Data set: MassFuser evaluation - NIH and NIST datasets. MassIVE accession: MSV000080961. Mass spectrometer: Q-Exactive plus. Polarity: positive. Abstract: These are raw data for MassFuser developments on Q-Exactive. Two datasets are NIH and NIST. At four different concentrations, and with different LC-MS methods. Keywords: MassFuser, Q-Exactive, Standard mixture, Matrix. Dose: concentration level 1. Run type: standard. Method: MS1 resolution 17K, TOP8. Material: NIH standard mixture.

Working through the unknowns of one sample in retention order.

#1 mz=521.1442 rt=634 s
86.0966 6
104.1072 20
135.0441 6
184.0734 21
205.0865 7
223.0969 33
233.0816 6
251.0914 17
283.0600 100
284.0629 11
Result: Ion formula probably C28H25O10+.
Peak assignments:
- m/z 283.0600 C16H11O5+
- m/z 251.0914 C13H15O5+
- m/z 233.0816 C13H13O4+
- m/z 223.0969 C12H15O4+
- m/z 205.0865 C12H13O3+
- m/z 184.0734 C9H12O4+•
- m/z 135.0441 C8H7O2+

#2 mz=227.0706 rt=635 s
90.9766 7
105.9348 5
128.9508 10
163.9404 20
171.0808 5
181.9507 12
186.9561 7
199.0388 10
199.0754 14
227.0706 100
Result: Ion formula probably C14H11O3+.

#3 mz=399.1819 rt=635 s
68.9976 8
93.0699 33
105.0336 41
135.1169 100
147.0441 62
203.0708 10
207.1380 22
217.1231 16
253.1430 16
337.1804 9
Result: Fragments with one fitting formula: 135.1169 C10H15+, 93.0699 C7H9+. Formula candidates: C23H27O6+ 0.23. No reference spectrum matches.

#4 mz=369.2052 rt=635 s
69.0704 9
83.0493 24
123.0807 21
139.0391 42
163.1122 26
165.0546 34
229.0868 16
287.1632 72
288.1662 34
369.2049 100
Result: Ion formula probably C23H29O4+.
Peak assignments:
- m/z 369.2049 C23H29O4+ precursor
- m/z 287.1632 C18H23O3+
- m/z 229.0868 C14H13O3+
- m/z 165.0546 C9H9O3+
- m/z 163.1122 C11H15O+
- m/z 139.0391 C7H7O3+
- m/z 123.0807 C8H11O+
- m/z 83.0493 C5H7O+
- m/z 69.0704 C5H9+

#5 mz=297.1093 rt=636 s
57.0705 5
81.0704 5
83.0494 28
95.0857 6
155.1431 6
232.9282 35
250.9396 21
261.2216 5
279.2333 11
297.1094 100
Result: Composition C16H18NaO4+; not identified further. This ion alone may not settle the call.

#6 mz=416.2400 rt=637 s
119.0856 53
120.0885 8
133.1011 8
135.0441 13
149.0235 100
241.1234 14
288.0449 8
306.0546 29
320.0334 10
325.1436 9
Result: Fragments with one fitting formula: 133.1011 C10H13+, 119.0856 C9H11+. Formula: undetermined. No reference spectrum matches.

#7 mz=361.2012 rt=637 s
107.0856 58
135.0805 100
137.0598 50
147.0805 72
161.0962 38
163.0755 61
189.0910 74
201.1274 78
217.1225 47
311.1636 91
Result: Ion C21H29O5+, likely [M+H]+ of C21H28O5; structure open.
Peak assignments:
- m/z 311.1636 C20H23O3+
- m/z 217.1225 C14H17O2+
- m/z 201.1274 C14H17O+
- m/z 189.0910 C12H13O2+
- m/z 163.0755 C10H11O2+
- m/z 161.0962 C11H13O+
- m/z 147.0805 C10H11O+
- m/z 137.0598 C8H9O2+
- m/z 135.0805 C9H11O+
- m/z 107.0856 C8H11+
Possible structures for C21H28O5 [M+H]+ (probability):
- COC1(CC(C)=CCCC(C)=CC2CC(C)=CC(=O)O2)C=C(C)C(=O)O1 (in silico) (0.08)
- COC1(CC=C(C)CCC=C(C)C2CC=C(C)C(=O)O2)OC(=O)C=C1C (in silico) (0.03)
- COC1(C=C(C)CCCC(C)=CCCC2=CC(=O)OC2)C=C(C)C(=O)O1 (in silico) (0.03)
- not listed (0.86)

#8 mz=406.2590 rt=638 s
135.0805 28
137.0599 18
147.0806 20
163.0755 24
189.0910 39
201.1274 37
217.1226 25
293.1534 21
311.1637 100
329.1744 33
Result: Ion C23H36NO5+, likely [M+NH4]+ of C23H32O5; structure open.
Peak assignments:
- m/z 329.1744 C20H25O4+
- m/z 311.1637 C20H23O3+
- m/z 293.1534 C20H21O2+
- m/z 217.1226 C14H17O2+
- m/z 201.1274 C14H17O+
- m/z 189.0910 C12H13O2+
- m/z 163.0755 C10H11O2+
- m/z 147.0806 C10H11O+
- m/z 137.0599 C8H9O2+
- m/z 135.0805 C9H11O+

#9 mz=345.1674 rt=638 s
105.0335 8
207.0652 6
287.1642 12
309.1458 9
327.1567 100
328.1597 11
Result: Ion C18H26NaO5+, likely [M+Na]+ of C18H26O5; structure open.
Peak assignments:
- m/z 327.1567 C18H24NaO4+
- m/z 287.1642 C18H23O3+
- m/z 207.0652 C11H11O4+
- m/z 105.0335 C7H5O+

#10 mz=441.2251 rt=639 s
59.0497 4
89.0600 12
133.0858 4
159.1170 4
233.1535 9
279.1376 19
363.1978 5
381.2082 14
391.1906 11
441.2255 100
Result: Ion formula probably C24H34NaO6+. This scan alone may not settle the call.

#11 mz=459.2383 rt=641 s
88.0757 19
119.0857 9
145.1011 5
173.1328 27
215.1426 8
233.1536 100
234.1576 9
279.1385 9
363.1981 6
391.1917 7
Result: Ion C26H35O7+, likely [M+H]+ of C26H34O7; structure open.
Peak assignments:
- m/z 391.1917 C25H27O4+
- m/z 279.1385 C19H19O2+
- m/z 233.1536 C15H21O2+
- m/z 215.1426 C15H19O+
- m/z 173.1328 C13H17+
- m/z 145.1011 C11H13+
- m/z 119.0857 C9H11+

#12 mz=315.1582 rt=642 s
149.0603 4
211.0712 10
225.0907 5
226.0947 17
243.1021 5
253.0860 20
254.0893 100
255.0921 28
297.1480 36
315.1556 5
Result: Reads as calcium adduct ion (CaC13H27N2O4+).

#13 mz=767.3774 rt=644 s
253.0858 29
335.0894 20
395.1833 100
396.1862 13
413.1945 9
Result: Ion formula probably C44H56NaO10+.
Peak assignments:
- m/z 395.1833 C22H28NaO5+
- m/z 335.0894 C18H16NaO5+
- m/z 253.0858 C16H13O3+

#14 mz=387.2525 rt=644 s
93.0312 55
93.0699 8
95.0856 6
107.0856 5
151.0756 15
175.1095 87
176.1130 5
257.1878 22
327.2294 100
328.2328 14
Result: Ion C22H36NaO4+, likely [M+Na]+ of C22H36O4; structure open. Likely class: Prenol lipids.
Peak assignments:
- m/z 327.2294 C20H32NaO2+
- m/z 257.1878 C16H26NaO+
- m/z 175.1095 C10H16NaO+
- m/z 151.0756 C9H11O2+
- m/z 107.0856 C8H11+
- m/z 95.0856 C7H11+
- m/z 93.0699 C7H9+
- m/z 93.0312 C4H6NaO+

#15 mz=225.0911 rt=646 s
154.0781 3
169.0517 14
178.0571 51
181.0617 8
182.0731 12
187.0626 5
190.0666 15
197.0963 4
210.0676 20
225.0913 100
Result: Ion formula probably C15H13O2+.

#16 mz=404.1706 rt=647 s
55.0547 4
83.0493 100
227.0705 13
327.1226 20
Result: Ion C21H26NO7+, likely [M+NH4]+ of C21H22O7; structure open. Likely class: Coumarins and derivatives.
Peak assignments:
- m/z 327.1226 C19H19O5+
- m/z 227.0705 C14H11O3+
- m/z 83.0493 C5H7O+
- m/z 55.0547 C4H7+
Possible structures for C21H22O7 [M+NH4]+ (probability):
- CC=C(C)C(=O)OC1C(OC(C)=O)c2c(ccc3ccc(=O)oc23)OC1(C)C (0.30)
- Samidin, CC(=O)OC1c2c(ccc3ccc(=O)oc23)OC(C)(C)C1OC(=O)C=C(C)C (0.25)
- not listed (0.45)

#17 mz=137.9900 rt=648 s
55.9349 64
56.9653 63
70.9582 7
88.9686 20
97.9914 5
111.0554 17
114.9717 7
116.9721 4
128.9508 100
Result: Likely inorganic or metal-containing ion.

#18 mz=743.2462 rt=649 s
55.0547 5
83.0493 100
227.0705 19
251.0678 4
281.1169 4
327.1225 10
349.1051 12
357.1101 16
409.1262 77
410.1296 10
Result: Fragments with one fitting formula: 83.0493 C5H7O+, 55.0547 C4H7+. Formula candidates: C27H43N4O20+ 0.14. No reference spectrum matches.

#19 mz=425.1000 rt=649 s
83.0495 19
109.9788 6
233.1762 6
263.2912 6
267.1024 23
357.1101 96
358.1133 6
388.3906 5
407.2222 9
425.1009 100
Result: [M+K]+ of C21H22O7; a weak lead is Isosamidin, CC(=O)OC1C(OC(=O)C=C(C)C)c2c(ccc3ccc(=O)oc23)OC1(C)C or something close to it. Likely class: Coumarins and derivatives. This ion alone may not settle the call.
Peak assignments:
- m/z 425.1009 C21H22KO7+ precursor
- m/z 267.1024 C17H15O3+
- m/z 83.0495 C5H7O+

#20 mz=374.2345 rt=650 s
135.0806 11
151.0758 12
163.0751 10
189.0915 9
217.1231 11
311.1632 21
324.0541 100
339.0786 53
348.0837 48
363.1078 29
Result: Ion formula probably C22H32NO4+. This scan alone may not settle the call. Much of the strong signal is not assigned to this ion.

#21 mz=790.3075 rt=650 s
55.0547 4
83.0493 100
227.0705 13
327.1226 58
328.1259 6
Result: Likely CC=C(C)C(=O)OC1c2c(ccc3ccc(=O)oc23)OC(C)(C)C1OC(C)=O or a close isomer (C21H22O7, [2M+NH4]+). This ion alone may not settle the call.
Peak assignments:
- m/z 327.1226 C19H19O5+
- m/z 227.0705 C14H11O3+
- m/z 83.0493 C5H7O+
- m/z 55.0547 C4H7+

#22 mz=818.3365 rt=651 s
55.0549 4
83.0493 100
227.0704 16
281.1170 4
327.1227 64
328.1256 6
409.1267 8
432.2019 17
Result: Ion C44H52NO14+, likely [2M+NH4]+ of C22H24O7; structure open. Likely class: Coumarins and derivatives. This ion alone may not settle the call.
Peak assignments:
- m/z 432.2019 C23H30NO7+
- m/z 409.1267 C23H21O7+
- m/z 327.1227 C19H19O5+
- m/z 281.1170 C18H17O3+
- m/z 227.0704 C14H11O3+
- m/z 83.0493 C5H7O+
- m/z 55.0549 C4H7+

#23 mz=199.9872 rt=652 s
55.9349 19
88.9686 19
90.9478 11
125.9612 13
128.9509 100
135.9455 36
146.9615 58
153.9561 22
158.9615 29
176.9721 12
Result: Likely inorganic or metal-containing ion.

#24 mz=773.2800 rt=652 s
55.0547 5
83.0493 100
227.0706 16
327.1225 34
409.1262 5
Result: Ion C42H45O14+, likely [2M+H]+ of C21H22O7; structure open. This ion alone may not settle the call.
Peak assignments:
- m/z 327.1225 C19H19O5+
- m/z 227.0706 C14H11O3+
- m/z 83.0493 C5H7O+
- m/z 55.0547 C4H7+

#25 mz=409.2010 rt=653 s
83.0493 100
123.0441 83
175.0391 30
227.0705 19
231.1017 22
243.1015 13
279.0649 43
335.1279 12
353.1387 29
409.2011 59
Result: [M+H]+ of C25H28O5, probably CC(C)=CCc1cc2c(c(CC=C(C)C)c1O)OCC(c1ccc(O)cc1O)C2=O. Likely class: Isoflavonoids.
Peak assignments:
- m/z 409.2011 C25H29O5+ precursor
- m/z 353.1387 C21H21O5+
- m/z 335.1279 C21H19O4+
- m/z 279.0649 C17H11O4+
- m/z 243.1015 C15H15O3+
- m/z 231.1017 C14H15O3+
- m/z 227.0705 C14H11O3+
- m/z 175.0391 C10H7O3+
- m/z 123.0441 C7H7O2+
- m/z 83.0493 C5H7O+
Possible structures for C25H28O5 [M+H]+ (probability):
- CC(C)=CCc1cc2c(c(CC=C(C)C)c1O)OCC(c1ccc(O)cc1O)C2=O (0.74)
- not listed (0.26)

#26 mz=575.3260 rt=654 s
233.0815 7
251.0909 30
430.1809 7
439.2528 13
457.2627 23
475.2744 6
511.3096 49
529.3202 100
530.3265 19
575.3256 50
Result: Losses from the precursor: CH2O2 to 529.3202, CH2O2 + H2O to 511.3096. Formula candidates: C30H47N4O5S+ 0.13. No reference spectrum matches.

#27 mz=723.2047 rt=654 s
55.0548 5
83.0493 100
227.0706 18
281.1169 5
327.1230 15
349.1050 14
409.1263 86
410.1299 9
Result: Fragments with one fitting formula: 83.0493 C5H7O+. Formula candidates: C38H36NaO13+ 0.49. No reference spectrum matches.

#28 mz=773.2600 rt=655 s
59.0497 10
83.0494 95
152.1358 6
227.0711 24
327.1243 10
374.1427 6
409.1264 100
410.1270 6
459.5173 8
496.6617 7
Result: Fragments with one fitting formula: 83.0494 C5H7O+, 59.0497 C3H7O+. Formula: undetermined. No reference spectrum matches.

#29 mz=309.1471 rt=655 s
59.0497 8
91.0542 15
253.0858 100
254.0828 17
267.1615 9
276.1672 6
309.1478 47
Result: Ion formula probably C20H21O3+.
Peak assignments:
- m/z 309.1478 C20H21O3+ precursor
- m/z 253.0858 C16H13O3+
- m/z 91.0542 C7H7+
- m/z 59.0497 C3H7O+

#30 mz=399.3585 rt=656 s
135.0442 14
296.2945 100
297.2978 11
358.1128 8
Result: Likely pendecamaine, CCCCCCCCCCCCCCCC(=O)NCCC[N+](C)(C)CC(=O)[O-] or a close isomer (C23H46N2O3, [M+H]+). Likely class: Carboxylic acids and derivatives.
Peak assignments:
- m/z 296.2945 C19H38NO+
- m/z 135.0442 C8H7O2+
Possible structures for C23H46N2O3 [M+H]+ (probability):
- pendecamaine, CCCCCCCCCCCCCCCC(=O)NCCC[N+](C)(C)CC(=O)[O-] (0.80)
- not listed (0.20)

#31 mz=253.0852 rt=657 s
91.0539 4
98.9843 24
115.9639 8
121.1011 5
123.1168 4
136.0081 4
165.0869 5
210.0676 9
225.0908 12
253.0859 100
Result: Losses from the precursor: CO to 225.0908. Fragments with one fitting formula: 91.0539 C7H7+. Formula: undetermined. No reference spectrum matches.

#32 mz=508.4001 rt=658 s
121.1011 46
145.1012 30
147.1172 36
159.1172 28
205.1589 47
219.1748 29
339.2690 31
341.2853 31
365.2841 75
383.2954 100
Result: Composition C30H54NO5+; not identified further. Likely class: Prenol lipids.
Peak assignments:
- m/z 219.1748 C15H23O+
- m/z 205.1589 C14H21O+
- m/z 159.1172 C12H15+
- m/z 147.1172 C11H15+
- m/z 145.1012 C11H13+
- m/z 121.1011 C9H13+

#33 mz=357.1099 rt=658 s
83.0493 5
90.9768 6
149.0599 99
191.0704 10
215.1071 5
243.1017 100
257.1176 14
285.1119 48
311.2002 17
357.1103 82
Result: [M+Na]+ of C21H18O4; a weak lead is Isopongaflavone, COc1cc2c(c3oc(-c4ccccc4)cc(=O)c13)C=CC(C)(C)O2 or something close to it. This ion alone may not settle the call.
Peak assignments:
- m/z 357.1103 C21H18NaO4+ precursor
- m/z 285.1119 C17H17O4+
- m/z 243.1017 C15H15O3+
- m/z 215.1071 C14H15O2+
- m/z 191.0704 C11H11O3+
- m/z 149.0599 C9H9O2+
- m/z 83.0493 C5H7O+

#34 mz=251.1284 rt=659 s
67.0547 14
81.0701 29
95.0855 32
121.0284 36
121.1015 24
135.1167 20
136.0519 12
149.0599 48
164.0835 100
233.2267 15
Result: Ion formula probably C14H19O4+.
Peak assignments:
- m/z 164.0835 C10H12O2+•
- m/z 149.0599 C9H9O2+
- m/z 136.0519 C8H8O2+•
- m/z 135.1167 C10H15+
- m/z 121.1015 C9H13+
- m/z 121.0284 C7H5O2+
- m/z 95.0855 C7H11+
- m/z 81.0701 C6H9+
- m/z 67.0547 C5H7+
